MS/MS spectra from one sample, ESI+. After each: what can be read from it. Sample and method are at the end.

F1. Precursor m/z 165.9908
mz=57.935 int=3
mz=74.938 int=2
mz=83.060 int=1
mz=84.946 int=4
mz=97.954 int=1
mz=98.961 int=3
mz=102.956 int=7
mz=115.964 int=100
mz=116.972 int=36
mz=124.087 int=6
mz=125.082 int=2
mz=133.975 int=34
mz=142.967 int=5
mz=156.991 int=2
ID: Reads as inorganic or metal-containing ion. tR 8.6 min.

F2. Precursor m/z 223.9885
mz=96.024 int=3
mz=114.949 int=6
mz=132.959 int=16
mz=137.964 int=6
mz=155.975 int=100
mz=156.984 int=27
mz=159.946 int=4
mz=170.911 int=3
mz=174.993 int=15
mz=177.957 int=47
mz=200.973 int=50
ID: Reads as inorganic or metal-containing ion. tR 8.3 min.

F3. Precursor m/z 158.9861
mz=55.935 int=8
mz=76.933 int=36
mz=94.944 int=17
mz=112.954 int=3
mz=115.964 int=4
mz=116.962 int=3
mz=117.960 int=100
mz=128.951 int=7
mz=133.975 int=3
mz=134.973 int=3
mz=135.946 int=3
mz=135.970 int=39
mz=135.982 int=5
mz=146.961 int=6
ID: Reads as inorganic or metal-containing ion. tR 8.2 min.

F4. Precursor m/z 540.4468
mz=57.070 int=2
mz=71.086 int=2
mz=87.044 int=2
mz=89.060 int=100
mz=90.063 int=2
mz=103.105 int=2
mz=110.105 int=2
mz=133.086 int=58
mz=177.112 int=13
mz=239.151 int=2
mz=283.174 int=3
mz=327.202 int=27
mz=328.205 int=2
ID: Tentatively CCCCCCCCCCCCCCOCCOCCOCCOCCOCCOCCOCCO or a related isomer (C28H58O8, [M+NH4]+). tR 7.7 min.
Peak assignments: 327.202 = C14H31O8+
Ranked candidates for C28H58O8 [M+NH4]+: CCCCCCCCCCCCCCOCCOCCOCCOCCOCCOCCOCCO, p=0.61; none of these, p=0.39

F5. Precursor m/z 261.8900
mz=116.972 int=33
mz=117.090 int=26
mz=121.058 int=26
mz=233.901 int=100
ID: Reads as inorganic or metal-containing ion. tR 8.7 min.

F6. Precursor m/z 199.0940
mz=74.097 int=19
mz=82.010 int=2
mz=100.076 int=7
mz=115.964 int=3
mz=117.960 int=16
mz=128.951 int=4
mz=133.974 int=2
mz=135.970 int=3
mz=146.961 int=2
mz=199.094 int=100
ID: No confident match or formula. tR 8.0 min.

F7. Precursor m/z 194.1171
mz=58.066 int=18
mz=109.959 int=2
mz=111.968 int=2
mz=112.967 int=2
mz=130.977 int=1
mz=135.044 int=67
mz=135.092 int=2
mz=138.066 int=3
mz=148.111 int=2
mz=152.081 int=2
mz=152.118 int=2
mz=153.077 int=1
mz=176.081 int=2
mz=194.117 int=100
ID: Ion formula C11H16NO2+; adduct and structure open. A better scan would help confirm this. tR 8.7 min.
Peak assignments: 194.117 = C11H16NO2+ precursor; 135.044 = C8H7O2+ loss of C3H9N; 58.066 = C3H8N+ loss of C8H8O2
Ranked candidates for C11H16NO2 [M]+: (4-carboxyphenyl)methyl-trimethylazanium, C[N+](C)(C)Cc1ccc(C(=O)O)cc1, p=0.47; none of these, p=0.53

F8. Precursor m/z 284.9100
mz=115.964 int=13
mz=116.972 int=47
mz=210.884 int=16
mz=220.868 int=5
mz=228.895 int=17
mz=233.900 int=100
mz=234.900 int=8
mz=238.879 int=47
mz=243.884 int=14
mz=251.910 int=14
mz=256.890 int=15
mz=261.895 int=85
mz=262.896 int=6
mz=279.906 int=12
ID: Reads as inorganic or metal-containing ion. tR 8.6 min.

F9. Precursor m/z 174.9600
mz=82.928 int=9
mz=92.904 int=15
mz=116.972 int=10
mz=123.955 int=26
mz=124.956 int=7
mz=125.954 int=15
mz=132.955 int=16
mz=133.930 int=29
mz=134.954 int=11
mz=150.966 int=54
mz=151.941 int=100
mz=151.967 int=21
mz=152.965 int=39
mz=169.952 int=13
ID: Reads as inorganic or metal-containing ion. tR 8.1 min.

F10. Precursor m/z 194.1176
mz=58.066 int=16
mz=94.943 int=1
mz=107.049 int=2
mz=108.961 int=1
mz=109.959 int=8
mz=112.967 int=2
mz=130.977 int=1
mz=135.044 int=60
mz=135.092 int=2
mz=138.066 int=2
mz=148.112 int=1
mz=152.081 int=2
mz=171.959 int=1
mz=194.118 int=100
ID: Ion formula C11H16NO2+; adduct and structure open. A better scan would help confirm this. tR 8.2 min.
Peak assignments: 194.118 = C11H16NO2+ precursor; 135.044 = C8H7O2+ loss of C3H9N; 58.066 = C3H8N+ loss of C8H8O2
Ranked candidates for C11H16NO2 [M]+: (4-carboxyphenyl)methyl-trimethylazanium, C[N+](C)(C)Cc1ccc(C(=O)O)cc1, p=0.47; none of these, p=0.53

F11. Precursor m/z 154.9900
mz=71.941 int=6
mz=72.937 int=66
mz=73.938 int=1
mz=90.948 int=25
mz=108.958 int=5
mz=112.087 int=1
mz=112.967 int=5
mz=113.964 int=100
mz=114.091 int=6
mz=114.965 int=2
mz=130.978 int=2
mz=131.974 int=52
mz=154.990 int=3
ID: Reads as inorganic or metal-containing ion. tR 8.7 min.

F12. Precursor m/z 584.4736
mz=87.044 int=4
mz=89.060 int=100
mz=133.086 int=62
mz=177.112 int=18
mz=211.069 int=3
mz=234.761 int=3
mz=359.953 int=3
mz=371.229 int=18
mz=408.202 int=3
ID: Tentatively CCCCCCCCCCCCCCOCCOCCOCCOCCOCCOCCOCCOCCO or a related isomer (C30H62O9, [M+NH4]+). Likely class: Organooxygen compounds. tR 7.7 min.
Peak assignments: 371.229 = C16H35O9+; 177.112 = C8H17O4+; 133.086 = C6H13O3+; 89.060 = C4H9O2+
Ranked candidates for C30H62O9 [M+NH4]+: CCCCCCCCCCCCCCOCCOCCOCCOCCOCCOCCOCCOCCO, p=0.60; none of these, p=0.40

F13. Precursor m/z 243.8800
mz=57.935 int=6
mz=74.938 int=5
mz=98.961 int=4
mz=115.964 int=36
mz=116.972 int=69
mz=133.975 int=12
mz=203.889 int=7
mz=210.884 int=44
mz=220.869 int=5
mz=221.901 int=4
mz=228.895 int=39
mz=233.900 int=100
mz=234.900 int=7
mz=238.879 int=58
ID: Reads as inorganic or metal-containing ion. tR 8.3 min.

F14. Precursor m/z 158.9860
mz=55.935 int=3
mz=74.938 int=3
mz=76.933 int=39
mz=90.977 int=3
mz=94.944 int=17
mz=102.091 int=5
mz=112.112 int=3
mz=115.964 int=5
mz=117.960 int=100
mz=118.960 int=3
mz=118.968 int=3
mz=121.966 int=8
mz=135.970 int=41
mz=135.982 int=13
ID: Reads as inorganic or metal-containing ion. tR 8.7 min.

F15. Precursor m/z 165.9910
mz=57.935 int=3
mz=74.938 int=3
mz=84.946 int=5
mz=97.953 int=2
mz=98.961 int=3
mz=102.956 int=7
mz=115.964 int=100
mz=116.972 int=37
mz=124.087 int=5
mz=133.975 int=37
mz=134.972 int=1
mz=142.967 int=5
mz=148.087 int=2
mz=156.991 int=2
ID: Reads as inorganic or metal-containing ion. tR 8.1 min.

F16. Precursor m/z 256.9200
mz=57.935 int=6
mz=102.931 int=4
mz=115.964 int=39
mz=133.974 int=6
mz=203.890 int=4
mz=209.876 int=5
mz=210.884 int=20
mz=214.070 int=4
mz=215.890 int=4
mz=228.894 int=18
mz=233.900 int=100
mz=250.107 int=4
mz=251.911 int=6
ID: Reads as inorganic or metal-containing ion. tR 8.7 min.

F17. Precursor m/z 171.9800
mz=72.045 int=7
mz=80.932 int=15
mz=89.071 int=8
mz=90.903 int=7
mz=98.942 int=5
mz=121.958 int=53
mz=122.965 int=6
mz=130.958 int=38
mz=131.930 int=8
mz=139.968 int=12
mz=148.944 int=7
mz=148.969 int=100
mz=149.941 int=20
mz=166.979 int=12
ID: Reads as inorganic or metal-containing ion. tR 8.4 min.

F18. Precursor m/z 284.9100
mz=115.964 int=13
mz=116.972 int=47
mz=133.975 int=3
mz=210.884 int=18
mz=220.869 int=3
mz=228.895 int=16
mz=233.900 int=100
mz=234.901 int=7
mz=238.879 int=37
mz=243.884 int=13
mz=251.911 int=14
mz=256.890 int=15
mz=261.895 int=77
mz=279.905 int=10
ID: Reads as inorganic or metal-containing ion. tR 8.1 min.

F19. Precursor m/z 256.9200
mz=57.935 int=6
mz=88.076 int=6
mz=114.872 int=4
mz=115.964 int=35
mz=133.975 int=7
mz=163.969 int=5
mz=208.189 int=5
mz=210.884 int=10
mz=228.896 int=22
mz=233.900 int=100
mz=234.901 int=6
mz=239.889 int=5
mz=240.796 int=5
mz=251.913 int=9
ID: Reads as inorganic or metal-containing ion. tR 8.2 min.

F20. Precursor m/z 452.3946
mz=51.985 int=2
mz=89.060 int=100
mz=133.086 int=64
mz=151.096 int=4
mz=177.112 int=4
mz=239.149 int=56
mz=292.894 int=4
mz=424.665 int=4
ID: [M+NH4]+ of C24H50O6; probably CCCCCCCCCCCCCCOCCOCCOCCOCCOCCO or a near isomer. tR 7.8 min.
Peak assignments: 239.149 = C10H23O6+
Ranked candidates for C24H50O6 [M+NH4]+: CCCCCCCCCCCCCCOCCOCCOCCOCCOCCO, p=0.74; none of these, p=0.26

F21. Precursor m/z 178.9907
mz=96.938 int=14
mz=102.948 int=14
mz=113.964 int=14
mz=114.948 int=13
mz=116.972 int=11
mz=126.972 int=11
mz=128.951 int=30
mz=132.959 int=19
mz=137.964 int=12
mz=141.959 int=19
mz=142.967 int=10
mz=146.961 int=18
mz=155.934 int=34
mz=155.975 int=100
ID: Reads as inorganic or metal-containing ion. tR 7.9 min.

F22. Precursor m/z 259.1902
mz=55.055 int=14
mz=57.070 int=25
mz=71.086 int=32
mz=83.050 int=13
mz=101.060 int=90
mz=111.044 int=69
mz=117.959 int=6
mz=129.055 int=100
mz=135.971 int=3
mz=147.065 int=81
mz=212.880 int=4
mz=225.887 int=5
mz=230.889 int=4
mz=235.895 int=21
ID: [M+H]+ of C14H26O4; probably Mono(2-ethylhexyl) adipate, CCCCC(CC)COC(=O)CCCCC(=O)O or a near isomer. tR 8.3 min.
Peak assignments: 147.065 = C6H11O4+ loss of C8H16; 129.055 = C6H9O3+ loss of C8H18O; 111.044 = C6H7O2+ loss of C8H20O2; 101.060 = C5H9O2+ loss of C9H18O2; 83.050 = C5H7O+ loss of C9H20O3; 71.086 = C5H11+ loss of C9H16O4; 57.070 = C4H9+; 55.055 = C4H7+
Ranked candidates for C14H26O4 [M+H]+: Mono(2-ethylhexyl) adipate, CCCCC(CC)COC(=O)CCCCC(=O)O, p=0.40; Diisobutyl adipate, CC(C)COC(=O)CCCCC(=O)OCC(C)C, p=0.04; none of these, p=0.56

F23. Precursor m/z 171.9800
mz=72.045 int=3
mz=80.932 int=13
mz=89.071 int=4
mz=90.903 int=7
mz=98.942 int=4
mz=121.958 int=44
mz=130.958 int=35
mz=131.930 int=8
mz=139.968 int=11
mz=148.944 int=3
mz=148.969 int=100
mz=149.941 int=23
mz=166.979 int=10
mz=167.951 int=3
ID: Reads as inorganic or metal-containing ion. tR 7.8 min.

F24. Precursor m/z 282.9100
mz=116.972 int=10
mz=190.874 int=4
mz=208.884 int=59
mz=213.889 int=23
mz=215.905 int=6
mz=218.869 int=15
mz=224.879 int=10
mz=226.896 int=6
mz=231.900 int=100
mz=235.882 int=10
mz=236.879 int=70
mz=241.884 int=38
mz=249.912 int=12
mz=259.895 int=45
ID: Reads as inorganic or metal-containing ion. tR 8.4 min.

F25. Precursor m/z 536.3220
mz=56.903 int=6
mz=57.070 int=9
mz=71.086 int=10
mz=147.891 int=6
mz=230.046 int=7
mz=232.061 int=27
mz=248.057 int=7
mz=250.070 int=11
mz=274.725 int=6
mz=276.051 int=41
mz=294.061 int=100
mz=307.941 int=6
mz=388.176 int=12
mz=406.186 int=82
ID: Ranked ion formulas (unconfirmed): C29H46NO8+, score 0.79. Assuming C29H46NO8+: peaks explained: 406.186 C21H28NO7+, 294.061 C13H12NO7+, 276.051 C13H10NO6+, 248.057 C12H10NO5+, 232.061 C12H10NO4+, 230.046 C12H8NO4+, 71.086 C5H11+, 57.070 C4H9+. tR 8.0 min.

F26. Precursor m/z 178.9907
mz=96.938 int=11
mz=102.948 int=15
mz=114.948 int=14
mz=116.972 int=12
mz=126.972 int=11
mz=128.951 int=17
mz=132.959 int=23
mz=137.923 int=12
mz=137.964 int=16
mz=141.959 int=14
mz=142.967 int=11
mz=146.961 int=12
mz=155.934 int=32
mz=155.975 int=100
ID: Reads as inorganic or metal-containing ion. tR 8.4 min.

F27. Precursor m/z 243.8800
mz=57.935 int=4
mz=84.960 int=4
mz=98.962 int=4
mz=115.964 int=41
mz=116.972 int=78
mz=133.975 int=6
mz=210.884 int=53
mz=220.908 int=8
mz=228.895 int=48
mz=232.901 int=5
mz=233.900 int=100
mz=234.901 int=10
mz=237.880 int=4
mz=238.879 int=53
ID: Reads as inorganic or metal-containing ion. tR 7.8 min.

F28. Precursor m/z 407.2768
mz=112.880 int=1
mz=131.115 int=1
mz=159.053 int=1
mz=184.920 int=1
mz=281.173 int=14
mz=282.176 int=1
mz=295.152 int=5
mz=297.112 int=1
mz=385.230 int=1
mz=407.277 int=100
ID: Ion formula probably C22H40NaO5+. This ion alone may not settle the call. tR 8.0 min.
Peak assignments: 407.277 = C22H40NaO5+ precursor; 295.152 = C14H24NaO5+ loss of C8H16; 281.173 = C14H26NaO4+ loss of C8H14O

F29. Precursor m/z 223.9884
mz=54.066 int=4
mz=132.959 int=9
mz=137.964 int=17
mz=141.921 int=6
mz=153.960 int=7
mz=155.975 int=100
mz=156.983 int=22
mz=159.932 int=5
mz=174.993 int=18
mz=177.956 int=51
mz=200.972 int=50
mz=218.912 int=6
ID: Reads as inorganic or metal-containing ion. tR 7.8 min.

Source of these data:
MS platform: Q Exactive
Run type: blank
Method: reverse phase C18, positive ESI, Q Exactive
Data set: ABX 3D Mouse Plates 1-16
